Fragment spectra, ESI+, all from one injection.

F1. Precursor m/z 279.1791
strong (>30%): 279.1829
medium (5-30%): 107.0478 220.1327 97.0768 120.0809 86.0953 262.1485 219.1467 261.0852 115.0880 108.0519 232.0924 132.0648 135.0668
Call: Not annotated. Retention 2.5 min.

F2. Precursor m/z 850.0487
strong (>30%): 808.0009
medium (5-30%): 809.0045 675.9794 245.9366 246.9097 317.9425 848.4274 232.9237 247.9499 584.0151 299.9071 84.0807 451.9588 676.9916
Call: Neutral losses: C3H6 to 808.0009. Low-mass fragments fit 84.0807 C5H10N+. Retention 2.5 min.

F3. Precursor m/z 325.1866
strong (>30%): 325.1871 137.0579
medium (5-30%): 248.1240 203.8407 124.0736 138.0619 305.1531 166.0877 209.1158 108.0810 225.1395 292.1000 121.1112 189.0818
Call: Low-mass fragments fit 108.0810 C7H10N+. Retention 2.5 min.

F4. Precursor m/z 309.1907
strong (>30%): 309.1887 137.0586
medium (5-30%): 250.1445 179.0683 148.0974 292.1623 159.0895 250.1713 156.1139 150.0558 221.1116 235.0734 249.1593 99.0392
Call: Neutral losses: NH3 to 292.1623. Retention 2.5 min.

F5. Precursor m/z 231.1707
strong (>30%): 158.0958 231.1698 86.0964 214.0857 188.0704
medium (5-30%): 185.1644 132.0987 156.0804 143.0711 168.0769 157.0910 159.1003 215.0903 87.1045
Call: Neutral losses: CH2O2 to 185.1644. Ion formula C11H23N2O3+; adduct and structure open. A better scan would help confirm this. Some main peaks are unassigned, so the spectrum may be mixed. Retention 2.6 min.

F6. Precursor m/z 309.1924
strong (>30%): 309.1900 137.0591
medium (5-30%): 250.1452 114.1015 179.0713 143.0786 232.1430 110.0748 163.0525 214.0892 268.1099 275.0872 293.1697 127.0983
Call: Fragment formulas: 232.1430 C13H18N3O+, 137.0591 C8H9O2+, 114.1015 C5H12N3+. Best ion formula, uncertain: C15H25N4O3+. Retention 2.6 min.

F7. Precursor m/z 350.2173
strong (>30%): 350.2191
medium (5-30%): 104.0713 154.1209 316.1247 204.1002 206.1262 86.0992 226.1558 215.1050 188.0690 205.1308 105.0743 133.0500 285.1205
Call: Unassigned. Retention 2.6 min.

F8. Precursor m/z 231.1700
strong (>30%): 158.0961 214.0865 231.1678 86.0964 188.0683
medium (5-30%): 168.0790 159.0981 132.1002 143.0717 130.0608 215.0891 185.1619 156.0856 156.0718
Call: Ion formula C11H23N2O3+; adduct and structure open. A better scan would help confirm this. Some main peaks are unassigned, so the spectrum may be mixed. Retention 2.6 min.

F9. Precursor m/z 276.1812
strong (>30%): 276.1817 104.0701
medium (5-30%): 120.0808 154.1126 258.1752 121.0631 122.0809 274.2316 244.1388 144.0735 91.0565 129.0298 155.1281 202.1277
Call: Low-mass fragments fit 155.1281 C7H15N4+, 122.0809 C4H12NO3+, 104.0701 C4H10NO2+. Formula candidates: C13H26NO5+, score 0.10. Retention 2.6 min.

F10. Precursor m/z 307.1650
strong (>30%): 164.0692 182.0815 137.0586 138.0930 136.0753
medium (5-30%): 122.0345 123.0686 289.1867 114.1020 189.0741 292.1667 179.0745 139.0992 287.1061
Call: Peaks explained: 182.0815 C9H12NO3+, 137.0586 C8H9O2+. Best ion formula, uncertain: C16H23N2O4+. Retention 2.6 min.

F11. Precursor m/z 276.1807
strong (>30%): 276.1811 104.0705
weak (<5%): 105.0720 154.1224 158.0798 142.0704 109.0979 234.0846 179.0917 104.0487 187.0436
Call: Formula candidates: C13H26NO5+, score 0.86. Top candidate: [M+H]+ of C13H25NO5. Under C13H26NO5+: assigned ions: 154.1224 C9H16NO+, 104.0705 C4H10NO2+. Retention 2.6 min.

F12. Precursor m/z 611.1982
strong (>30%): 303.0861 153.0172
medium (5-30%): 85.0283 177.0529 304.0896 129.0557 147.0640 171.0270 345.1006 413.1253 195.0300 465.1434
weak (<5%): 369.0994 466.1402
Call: Peaks explained: 303.0861 C16H15O6+, 153.0172 C7H5O4+, 85.0283 C4H5O2+. Tentatively Hesperidin, COc1ccc(C2CC(=O)c3c(O)cc(OC4OC(COC5OC(C)C(O)C(O)C5O)C(O)C(O)C4O)cc3O2)cc1O or a related isomer (C28H34O15, [M+H]+). Retention 2.6 min.
Ranked candidates for C28H34O15 [M+H]+: Hesperidin, COc1ccc(C2CC(=O)c3c(O)cc(OC4OC(COC5OC(C)C(O)C(O)C5O)C(O)C(O)C4O)cc3O2)cc1O (0.51); Neohesperidin, COc1ccc(C2CC(=O)c3c(O)cc(OC4OC(CO)C(O)C(O)C4OC4OC(C)C(O)C(O)C4O)cc3O2)cc1O (0.15); none of these (0.34)

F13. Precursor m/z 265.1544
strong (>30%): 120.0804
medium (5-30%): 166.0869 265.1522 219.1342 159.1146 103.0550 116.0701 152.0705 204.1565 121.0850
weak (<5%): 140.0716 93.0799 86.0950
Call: Best ion formula, uncertain: C14H21N2O3+. A better scan would help confirm this. Retention 2.7 min.

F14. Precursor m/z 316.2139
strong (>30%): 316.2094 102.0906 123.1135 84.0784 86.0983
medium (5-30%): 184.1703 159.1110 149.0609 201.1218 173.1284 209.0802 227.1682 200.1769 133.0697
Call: Neutral losses: C5H8O4 to 184.1703. Retention 2.7 min.

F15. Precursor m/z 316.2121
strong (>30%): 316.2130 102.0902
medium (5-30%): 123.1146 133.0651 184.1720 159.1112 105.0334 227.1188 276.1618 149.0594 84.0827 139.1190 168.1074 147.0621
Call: Best ion formula, uncertain: C16H30NO5+. This spectrum alone may not be enough to confirm it. Retention 2.7 min.

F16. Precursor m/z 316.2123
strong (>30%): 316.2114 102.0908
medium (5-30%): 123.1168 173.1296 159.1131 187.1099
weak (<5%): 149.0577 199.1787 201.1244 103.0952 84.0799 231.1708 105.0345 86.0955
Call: Best ion formula, uncertain: C16H30NO5+. This spectrum alone may not be enough to confirm it. Retention 2.7 min.
Ranked candidates for C16H29NO5 [M+H]+: COC(=O)CCC(=O)OCCN1C(C)(C)CC(O)CC1(C)C (0.13); C=C(CC(=O)OC)OOCCN1C(C)(C)CC(O)CC1(C)C (0.06); none of these (0.81)

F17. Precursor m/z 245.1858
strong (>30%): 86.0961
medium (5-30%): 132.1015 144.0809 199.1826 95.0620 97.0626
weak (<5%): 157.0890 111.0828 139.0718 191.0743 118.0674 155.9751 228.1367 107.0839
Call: Ion C12H25N2O3+, likely [M+H]+ of C12H24N2O3; structure open. Class: Carboxylic acids and derivatives. A better scan would help confirm this. Retention 2.7 min.
Ranked candidates for C12H24N2O3 [M+H]+: Leucylleucine, CC(C)CC(N)C(=O)NC(CC(C)C)C(=O)O (0.10); H-Leu-Ile-OH, CCC(C)C(NC(=O)C(N)CC(C)C)C(=O)O (0.07); H-Ile-Leu-OH, CCC(C)C(N)C(=O)NC(CC(C)C)C(=O)O (0.04); none of these (0.79)

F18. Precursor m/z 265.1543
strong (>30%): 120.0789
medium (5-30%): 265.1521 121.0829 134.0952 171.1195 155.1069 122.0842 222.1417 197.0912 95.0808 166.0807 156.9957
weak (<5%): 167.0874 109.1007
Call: Best ion formula, uncertain: C14H21N2O3+. Retention 2.7 min.

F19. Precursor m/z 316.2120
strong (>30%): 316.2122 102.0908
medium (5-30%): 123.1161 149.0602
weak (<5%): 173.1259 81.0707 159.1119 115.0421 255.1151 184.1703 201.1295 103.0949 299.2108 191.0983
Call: Best ion formula, uncertain: C16H30NO5+. This spectrum alone may not be enough to confirm it. Retention 2.7 min.
Ranked candidates for C16H29NO5 [M+H]+: COC(=O)CCC(=O)OCCN1C(C)(C)CC(O)CC1(C)C (0.15); C=C(CC(=O)OC)OOCCN1C(C)(C)CC(O)CC1(C)C (0.07); COC(=O)CCC(=O)OCCN1C(C)(C)CCC(O)C1(C)C (0.03); none of these (0.75)

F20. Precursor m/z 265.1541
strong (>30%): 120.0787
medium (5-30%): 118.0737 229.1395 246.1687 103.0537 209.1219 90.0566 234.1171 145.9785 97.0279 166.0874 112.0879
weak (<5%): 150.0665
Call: Fragment formulas: 103.0537 C8H7+, 97.0279 C5H5O2+. Best ion formula, uncertain: C14H21N2O3+. Retention 2.7 min.

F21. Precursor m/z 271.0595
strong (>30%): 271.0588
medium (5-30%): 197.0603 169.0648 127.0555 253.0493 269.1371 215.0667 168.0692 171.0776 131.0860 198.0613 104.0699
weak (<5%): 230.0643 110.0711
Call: Neutral losses: H2O to 253.0493. Ion formula C15H11O5+; adduct and structure open. Retention 2.7 min.

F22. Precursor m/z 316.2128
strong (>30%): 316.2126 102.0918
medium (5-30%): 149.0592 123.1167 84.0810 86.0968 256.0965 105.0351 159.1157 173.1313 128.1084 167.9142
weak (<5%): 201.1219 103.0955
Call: Best ion formula, uncertain: C16H30NO5+. This spectrum alone may not be enough to confirm it. Retention 2.7 min.

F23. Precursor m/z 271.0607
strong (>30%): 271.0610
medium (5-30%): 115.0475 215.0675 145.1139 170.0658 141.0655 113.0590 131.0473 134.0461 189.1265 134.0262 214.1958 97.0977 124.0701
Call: Best ion formula, uncertain: C15H11O5+. A better scan would help confirm this. Retention 2.7 min.

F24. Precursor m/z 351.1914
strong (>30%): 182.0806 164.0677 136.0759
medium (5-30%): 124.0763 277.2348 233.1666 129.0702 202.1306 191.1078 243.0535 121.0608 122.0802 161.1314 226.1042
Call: Ion C18H27N2O5+, likely [M+H]+ of C18H26N2O5; structure open. A better scan would help confirm this. Retention 2.7 min.

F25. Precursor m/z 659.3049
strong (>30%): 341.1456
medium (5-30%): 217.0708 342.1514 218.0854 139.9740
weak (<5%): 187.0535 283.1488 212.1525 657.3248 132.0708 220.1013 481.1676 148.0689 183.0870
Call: Ion C34H44N4NaO8+, likely [2M+Na]+ of C17H22N2O4; structure open. This ion alone may not settle the call. Retention 2.8 min.

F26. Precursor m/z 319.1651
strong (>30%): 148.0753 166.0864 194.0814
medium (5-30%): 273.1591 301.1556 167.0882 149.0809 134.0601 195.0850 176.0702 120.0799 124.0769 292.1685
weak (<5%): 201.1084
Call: Neutral losses: CH2O2 to 273.1591. Peaks explained: 166.0864 C9H12NO2+, 148.0753 C9H10NO+. Ion C17H23N2O4+, likely [M+H]+ of C17H22N2O4; structure open. Retention 2.8 min.

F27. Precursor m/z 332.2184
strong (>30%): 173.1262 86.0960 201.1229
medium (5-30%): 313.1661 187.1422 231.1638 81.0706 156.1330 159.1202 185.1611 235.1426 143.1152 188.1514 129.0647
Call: Best ion formula, uncertain: C15H30N3O5+. A better scan would help confirm this. Retention 2.9 min.

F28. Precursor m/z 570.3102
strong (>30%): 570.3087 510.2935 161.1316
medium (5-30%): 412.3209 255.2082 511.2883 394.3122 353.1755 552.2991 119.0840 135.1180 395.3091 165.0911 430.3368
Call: Neutral losses: H2O to 552.2991. Best ion formula, uncertain: C29H48NO8S+. Retention 2.9 min.

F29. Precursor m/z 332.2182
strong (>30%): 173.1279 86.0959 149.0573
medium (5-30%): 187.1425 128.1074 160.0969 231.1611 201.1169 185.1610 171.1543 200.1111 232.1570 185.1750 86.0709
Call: Best ion formula, uncertain: C15H30N3O5+. Retention 2.9 min.
Ranked candidates for C15H29N3O5 [M+H]+: Ser-Leu-Leu, CC(C)CC(NC(=O)C(CC(C)C)NC(=O)C(N)CO)C(=O)O (0.13); Ser-Ile-Ile, CCC(C)C(NC(=O)C(NC(=O)C(N)CO)C(C)CC)C(=O)O (0.12); Thr-Val-Leu, CC(C)CC(NC(=O)C(NC(=O)C(N)C(C)O)C(C)C)C(=O)O (0.11); Ser-Ile-Leu, CCC(C)C(NC(=O)C(N)CO)C(=O)NC(CC(C)C)C(=O)O (0.08); Ser-Leu-Ile, CCC(C)C(NC(=O)C(CC(C)C)NC(=O)C(N)CO)C(=O)O (0.04); none of these (0.52)
